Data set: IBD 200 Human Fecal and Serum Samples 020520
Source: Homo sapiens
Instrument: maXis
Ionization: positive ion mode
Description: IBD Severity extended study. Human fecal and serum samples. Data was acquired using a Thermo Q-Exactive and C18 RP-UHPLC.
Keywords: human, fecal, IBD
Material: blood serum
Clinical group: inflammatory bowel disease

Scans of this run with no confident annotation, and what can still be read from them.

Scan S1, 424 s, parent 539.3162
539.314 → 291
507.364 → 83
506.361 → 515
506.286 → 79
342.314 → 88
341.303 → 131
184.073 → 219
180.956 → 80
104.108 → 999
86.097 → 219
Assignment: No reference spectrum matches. No confident formula. Fragments with one fitting formula: 104.108 C5H14NO+, 86.097 C5H12N+.

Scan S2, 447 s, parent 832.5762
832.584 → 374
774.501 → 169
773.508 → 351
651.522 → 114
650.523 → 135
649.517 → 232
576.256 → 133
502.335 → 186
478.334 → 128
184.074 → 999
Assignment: Best ion formula, uncertain: C46H84NNaO8P+. Class: Glycerophospholipids.

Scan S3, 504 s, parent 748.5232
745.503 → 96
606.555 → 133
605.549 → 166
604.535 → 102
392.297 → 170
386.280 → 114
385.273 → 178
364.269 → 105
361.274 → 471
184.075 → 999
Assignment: Best ion formula, uncertain: C43H75NO7P+.

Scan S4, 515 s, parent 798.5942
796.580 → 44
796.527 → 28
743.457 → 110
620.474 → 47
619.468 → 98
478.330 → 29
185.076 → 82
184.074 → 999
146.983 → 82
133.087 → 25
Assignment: Best ion formula, uncertain: C45H85NO8P+.

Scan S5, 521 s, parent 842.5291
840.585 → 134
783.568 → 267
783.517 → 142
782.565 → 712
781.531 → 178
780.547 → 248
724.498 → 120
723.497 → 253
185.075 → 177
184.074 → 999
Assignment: A weak lead: PC 40:9;O2, C48H78NO10P, [M+H-H2O]+.

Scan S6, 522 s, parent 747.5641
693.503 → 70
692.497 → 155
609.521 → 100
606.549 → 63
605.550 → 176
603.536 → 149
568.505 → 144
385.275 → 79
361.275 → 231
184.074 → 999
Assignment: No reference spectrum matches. Candidate ion formulas, none certain: C40H80N2O8P+ (80% of fragment height).

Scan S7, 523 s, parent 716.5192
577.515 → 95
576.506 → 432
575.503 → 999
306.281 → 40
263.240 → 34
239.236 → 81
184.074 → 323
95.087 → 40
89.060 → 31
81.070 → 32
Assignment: The ion is C39H75NO8P+.

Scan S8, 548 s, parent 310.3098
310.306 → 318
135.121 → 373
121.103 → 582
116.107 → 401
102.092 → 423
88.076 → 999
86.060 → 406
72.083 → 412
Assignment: Best ion formula, uncertain: C20H40NO+.
